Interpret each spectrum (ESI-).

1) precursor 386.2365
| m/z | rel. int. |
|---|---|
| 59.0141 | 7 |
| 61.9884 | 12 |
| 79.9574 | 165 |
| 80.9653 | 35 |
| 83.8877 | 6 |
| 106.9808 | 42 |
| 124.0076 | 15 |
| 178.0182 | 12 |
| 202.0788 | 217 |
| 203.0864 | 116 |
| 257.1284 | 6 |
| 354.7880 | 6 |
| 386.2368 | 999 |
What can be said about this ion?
Formula candidates: C20H36NO4S- 0.74. The first would be C20H37NO4S as [M-H]-. Assuming C20H36NO4S-: fragment formulas: 178.0182 C5H8NO4S-, 124.0076 C2H6NO3S-, 106.9808 C2H3O3S-, 80.9653 HO3S-. Elutes at 82 s. Energy setting: 33.

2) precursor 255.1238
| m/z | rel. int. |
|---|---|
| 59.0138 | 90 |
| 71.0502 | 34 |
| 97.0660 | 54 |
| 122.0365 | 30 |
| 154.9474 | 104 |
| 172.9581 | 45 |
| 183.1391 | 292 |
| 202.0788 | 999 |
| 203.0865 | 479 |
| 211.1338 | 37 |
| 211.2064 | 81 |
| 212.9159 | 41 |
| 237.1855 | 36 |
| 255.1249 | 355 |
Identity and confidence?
Ion formula probably C13H19O5-. The spectrum may be mixed. Elutes at 83 s. Energy setting: 33.

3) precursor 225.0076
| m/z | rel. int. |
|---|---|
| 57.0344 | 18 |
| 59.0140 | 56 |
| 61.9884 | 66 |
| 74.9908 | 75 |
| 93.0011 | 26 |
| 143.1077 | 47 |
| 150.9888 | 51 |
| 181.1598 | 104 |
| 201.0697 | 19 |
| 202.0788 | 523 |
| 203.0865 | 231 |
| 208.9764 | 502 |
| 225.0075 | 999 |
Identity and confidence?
By mass alone: 59.0140 C2H3O2-. Elutes at 84 s. Energy setting: 33.

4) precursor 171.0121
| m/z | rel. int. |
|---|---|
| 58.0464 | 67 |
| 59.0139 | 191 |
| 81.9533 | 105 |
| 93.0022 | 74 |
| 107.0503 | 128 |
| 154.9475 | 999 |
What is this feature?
By mass alone: 107.0503 C7H7O-, 59.0139 C2H3O2-. Elutes at 84 s. Energy setting: 33.

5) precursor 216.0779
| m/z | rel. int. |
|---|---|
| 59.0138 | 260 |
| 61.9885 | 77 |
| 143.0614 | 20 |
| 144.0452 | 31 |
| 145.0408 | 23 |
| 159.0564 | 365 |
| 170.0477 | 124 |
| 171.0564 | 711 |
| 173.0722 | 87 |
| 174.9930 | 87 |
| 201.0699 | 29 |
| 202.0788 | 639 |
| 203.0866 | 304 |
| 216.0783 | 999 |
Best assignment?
Ion formula probably C11H10N3O2-. (p = 0.90). Elutes at 85 s. Energy setting: 33.
Peaks:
216.0783 C11H10N3O2- (precursor)
173.0722 C10H9N2O-
171.0564 C10H7N2O-
170.0477 C10H6N2O-•
159.0564 C9H7N2O-
144.0452 C9H6NO-
59.0138 C2H3O2-

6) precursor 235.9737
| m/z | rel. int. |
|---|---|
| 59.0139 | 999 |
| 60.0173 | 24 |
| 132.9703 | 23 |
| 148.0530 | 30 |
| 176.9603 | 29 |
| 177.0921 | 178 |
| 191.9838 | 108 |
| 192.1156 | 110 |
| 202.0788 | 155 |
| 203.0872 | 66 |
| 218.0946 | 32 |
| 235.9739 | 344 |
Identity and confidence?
Unassigned. The spectrum may be mixed. Elutes at 85 s. Energy setting: 33.

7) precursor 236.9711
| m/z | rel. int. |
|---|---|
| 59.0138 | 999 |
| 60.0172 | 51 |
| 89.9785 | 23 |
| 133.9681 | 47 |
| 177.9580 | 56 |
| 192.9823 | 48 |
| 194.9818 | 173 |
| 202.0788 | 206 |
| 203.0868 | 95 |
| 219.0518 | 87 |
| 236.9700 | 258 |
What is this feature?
Formula candidates: C6H5O8S- 0.75. The first would be C6H6O8S as [M-H]-. By mass alone: 59.0138 C2H3O2-. Elutes at 86 s. Energy setting: 33.

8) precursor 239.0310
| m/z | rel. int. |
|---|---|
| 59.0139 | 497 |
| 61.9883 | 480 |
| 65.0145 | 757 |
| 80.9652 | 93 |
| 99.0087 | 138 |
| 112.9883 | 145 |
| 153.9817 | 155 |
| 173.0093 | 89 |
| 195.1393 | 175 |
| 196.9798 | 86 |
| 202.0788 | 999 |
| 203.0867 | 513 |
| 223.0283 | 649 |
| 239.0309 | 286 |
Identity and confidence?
By mass alone: 99.0087 C4H3O3-, 59.0139 C2H3O2-. The spectrum may be mixed. Elutes at 89 s. Energy setting: 33.

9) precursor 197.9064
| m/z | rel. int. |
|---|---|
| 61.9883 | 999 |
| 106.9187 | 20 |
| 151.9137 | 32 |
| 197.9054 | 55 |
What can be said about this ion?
Reads as inorganic or metal-containing ion. (p = 0.80) The spectrum may be mixed. Elutes at 92 s. Energy setting: 33.

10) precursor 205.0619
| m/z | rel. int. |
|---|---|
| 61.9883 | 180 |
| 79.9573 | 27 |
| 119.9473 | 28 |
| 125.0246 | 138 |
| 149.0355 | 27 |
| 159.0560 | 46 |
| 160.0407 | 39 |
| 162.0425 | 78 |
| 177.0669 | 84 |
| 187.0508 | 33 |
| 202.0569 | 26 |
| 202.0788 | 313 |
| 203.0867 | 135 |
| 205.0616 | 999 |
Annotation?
The ion is C10H9N2O3-. (p = 0.94). Elutes at 95 s. Energy setting: 33.
Peaks:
205.0616 C10H9N2O3- (precursor)
187.0508 C10H7N2O2-
177.0669 C9H9N2O2-
162.0425 C8H6N2O2-•
160.0407 C9H6NO2-
159.0560 C9H7N2O-
149.0355 C7H5N2O2-
125.0246 C6H5O3-

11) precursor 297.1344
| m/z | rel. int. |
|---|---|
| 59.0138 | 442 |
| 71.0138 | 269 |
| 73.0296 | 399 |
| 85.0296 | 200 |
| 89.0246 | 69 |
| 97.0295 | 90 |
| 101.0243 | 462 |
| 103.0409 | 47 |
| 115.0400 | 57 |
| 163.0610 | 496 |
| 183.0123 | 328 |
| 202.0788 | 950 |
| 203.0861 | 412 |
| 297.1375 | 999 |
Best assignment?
By mass alone: 163.0610 C6H11O5-, 115.0400 C5H7O3-, 101.0243 C4H5O3-, 97.0295 C5H5O2-, 89.0246 C3H5O3-, 85.0296 C4H5O2-, 73.0296 C3H5O2-, 71.0138 C3H3O2-, 59.0138 C2H3O2-. Elutes at 95 s. Energy setting: 33.

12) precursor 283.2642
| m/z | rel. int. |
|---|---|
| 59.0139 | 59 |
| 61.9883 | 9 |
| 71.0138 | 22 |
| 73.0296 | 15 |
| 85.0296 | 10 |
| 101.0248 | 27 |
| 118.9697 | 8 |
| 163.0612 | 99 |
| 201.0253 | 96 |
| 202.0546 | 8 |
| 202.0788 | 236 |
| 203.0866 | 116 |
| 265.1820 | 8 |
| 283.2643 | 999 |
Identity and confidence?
Ion C18H35O2-, likely [M-H]- of C18H36O2; structure open. Elutes at 99 s. Energy setting: 33.

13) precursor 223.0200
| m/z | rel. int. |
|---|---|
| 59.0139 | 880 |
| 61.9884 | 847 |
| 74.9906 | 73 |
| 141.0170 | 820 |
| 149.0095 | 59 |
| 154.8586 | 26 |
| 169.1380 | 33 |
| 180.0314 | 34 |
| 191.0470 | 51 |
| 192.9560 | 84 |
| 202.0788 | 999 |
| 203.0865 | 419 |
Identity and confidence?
Probably not a sample metabolite as such: salt cluster ion, C6H9O6Na2-. (p = 0.97) The spectrum may be mixed. Elutes at 99 s. Energy setting: 33.

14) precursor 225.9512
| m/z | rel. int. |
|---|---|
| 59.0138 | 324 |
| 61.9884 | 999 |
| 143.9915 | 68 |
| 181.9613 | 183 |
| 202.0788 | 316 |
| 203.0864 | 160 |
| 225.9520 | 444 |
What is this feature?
Not annotated. The spectrum may be mixed. Elutes at 102 s. Energy setting: 33.

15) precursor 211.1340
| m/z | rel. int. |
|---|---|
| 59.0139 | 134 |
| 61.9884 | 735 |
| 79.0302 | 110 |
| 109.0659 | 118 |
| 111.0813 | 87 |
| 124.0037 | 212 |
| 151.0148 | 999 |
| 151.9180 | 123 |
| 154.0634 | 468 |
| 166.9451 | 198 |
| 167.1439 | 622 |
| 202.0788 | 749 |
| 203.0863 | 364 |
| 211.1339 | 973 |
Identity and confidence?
The ion is C12H19O3-. The spectrum may be mixed. Elutes at 103 s. Energy setting: 33.

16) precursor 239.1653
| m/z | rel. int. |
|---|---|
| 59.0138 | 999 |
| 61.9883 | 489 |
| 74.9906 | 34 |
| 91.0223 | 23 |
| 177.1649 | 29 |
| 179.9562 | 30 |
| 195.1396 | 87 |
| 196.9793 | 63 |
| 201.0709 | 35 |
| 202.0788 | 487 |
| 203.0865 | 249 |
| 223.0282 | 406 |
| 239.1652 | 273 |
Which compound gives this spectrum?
The ion is C14H23O3-. Some main peaks are unassigned, so the spectrum may be mixed. The spectrum may be mixed. Elutes at 104 s. Energy setting: 33.

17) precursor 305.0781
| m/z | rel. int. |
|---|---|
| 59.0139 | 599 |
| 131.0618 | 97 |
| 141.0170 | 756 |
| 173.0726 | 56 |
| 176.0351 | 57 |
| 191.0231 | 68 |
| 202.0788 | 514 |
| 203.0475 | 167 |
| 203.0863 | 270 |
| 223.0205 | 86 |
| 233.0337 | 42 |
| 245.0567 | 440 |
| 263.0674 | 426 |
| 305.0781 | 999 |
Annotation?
Neutral losses: C2H2O to 263.0674, C2H4O2 to 245.0567. By mass alone: 131.0618 C8H7N2-, 59.0139 C2H3O2-. Elutes at 107 s. Energy setting: 33.

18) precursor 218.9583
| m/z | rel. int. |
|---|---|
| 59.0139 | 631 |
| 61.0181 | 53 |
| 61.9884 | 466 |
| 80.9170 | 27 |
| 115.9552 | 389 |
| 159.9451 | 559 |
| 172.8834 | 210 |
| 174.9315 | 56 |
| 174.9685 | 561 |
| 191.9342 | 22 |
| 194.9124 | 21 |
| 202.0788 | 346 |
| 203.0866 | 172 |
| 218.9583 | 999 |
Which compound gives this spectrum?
Neutral losses: CO2 to 174.9685. Elutes at 108 s. Energy setting: 33.

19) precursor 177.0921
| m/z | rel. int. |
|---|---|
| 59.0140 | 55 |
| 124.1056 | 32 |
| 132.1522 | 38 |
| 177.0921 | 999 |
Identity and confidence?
Ion C11H13O2-, likely [M-H]- of C11H14O2; structure open. Elutes at 110 s. Energy setting: 33.

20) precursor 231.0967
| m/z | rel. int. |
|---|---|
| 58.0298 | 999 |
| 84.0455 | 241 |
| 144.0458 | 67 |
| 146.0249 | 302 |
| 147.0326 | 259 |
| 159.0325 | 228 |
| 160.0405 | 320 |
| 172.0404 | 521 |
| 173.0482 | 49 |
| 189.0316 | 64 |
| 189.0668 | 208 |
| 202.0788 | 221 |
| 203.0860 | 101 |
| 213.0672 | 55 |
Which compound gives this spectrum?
Ion C12H12N3O2-, likely [M-H]- of C12H13N3O2; structure open. The selected precursor is its M+1 isotope peak. (p = 0.91) The spectrum may be mixed. Elutes at 113 s. Energy setting: 33.

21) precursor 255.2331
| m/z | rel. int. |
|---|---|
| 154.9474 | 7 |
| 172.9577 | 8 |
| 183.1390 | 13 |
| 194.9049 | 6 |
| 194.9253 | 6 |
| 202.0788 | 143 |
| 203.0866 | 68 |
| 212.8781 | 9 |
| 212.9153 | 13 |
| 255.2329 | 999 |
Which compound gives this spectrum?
Ion C16H31O2-, likely [M-H]- of C16H32O2; structure open. Elutes at 113 s. Energy setting: 33.

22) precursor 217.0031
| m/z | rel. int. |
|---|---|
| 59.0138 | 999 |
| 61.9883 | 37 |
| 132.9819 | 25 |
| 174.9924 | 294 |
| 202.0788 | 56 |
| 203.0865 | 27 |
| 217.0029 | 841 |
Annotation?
Neutral losses: C2H2O to 174.9924. By mass alone: 59.0138 C2H3O2-. Elutes at 116 s. Energy setting: 33.

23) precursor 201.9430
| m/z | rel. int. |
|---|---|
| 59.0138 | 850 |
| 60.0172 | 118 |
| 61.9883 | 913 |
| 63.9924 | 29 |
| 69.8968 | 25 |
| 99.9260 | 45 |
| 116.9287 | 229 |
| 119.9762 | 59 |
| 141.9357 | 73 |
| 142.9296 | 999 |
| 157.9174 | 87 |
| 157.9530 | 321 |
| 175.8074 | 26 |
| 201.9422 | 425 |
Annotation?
Neutral losses: CO2 to 157.9530. The spectrum may be mixed. Elutes at 120 s. Energy setting: 33.

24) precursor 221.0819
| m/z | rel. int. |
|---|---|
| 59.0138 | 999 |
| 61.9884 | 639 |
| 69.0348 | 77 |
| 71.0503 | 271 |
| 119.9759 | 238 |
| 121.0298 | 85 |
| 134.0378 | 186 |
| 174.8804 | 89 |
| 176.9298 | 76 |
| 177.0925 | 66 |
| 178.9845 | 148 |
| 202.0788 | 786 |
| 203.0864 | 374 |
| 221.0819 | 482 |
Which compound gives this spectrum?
The ion is C12H13O4-. The spectrum may be mixed. Elutes at 125 s. Energy setting: 33.

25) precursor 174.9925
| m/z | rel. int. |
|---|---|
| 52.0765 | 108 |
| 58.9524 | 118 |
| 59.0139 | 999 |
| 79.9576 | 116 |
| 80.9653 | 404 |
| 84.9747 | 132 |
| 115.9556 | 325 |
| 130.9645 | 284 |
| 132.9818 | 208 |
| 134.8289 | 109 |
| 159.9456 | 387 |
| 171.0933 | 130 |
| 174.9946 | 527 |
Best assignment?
Reads as inorganic or metal-containing ion. (p = 0.65) The spectrum may be mixed. Elutes at 126 s. Energy setting: 33.

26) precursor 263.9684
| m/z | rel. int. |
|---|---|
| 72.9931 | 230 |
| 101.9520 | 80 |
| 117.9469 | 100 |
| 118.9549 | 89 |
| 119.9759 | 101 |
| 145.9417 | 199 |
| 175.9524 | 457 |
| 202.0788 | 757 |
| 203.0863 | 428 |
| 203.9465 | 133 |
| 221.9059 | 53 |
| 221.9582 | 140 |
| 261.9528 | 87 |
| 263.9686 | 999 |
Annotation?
Neutral losses: C2H2O to 221.9582, C2H4O2 to 203.9465. By mass alone: 72.9931 C2HO3-. Elutes at 127 s. Energy setting: 33.

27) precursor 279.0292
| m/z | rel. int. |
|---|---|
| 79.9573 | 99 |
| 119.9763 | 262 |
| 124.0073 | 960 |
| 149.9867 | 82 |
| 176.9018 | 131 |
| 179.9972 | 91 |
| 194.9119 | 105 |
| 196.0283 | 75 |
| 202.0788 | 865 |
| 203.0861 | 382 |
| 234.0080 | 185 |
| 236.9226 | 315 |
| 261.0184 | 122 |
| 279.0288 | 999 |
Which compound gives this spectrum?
Ion formula probably C8H11N2O7S-. Elutes at 128 s. Energy setting: 33.

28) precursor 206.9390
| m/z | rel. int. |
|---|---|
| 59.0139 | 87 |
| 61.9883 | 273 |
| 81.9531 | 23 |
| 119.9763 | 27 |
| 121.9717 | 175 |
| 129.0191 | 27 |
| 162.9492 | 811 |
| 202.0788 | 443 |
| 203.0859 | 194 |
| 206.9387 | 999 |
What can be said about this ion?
Neutral losses: CO2 to 162.9492. Elutes at 128 s. Energy setting: 33.

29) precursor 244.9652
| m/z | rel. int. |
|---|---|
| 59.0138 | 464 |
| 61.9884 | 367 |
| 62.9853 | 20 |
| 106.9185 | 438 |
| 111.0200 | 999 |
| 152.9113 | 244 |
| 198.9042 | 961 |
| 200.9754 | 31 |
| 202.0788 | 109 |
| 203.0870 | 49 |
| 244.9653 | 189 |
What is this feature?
Unassigned. The spectrum may be mixed. Elutes at 131 s. Energy setting: 33.

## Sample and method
Acquired on: Thermo Orbitrap Exploris 120
Study design: Tests whether loss of TIGAR in intestinal epithelium changes glycolysis and pentose phosphate pathway metabolites in mouse colon. Colon tissue from floxed control and epithelium-specific TIGAR knockout mice was compared with and without DSS-induced colitis, 3 mice per group.
Run type: pooled QC
Sample: chromatography: HILIC; ACQUITY UPLC BEH Amide (150 x 2.1 mm, 1.7 μm); material: Colon
Study: The colon tissues from TIGARf/f mice,DSS-induced TIGARf/f mice,TIGARf/fVil1-Cre mice and DSS-induced TIGARf/fVil1-Cre mice
Accession: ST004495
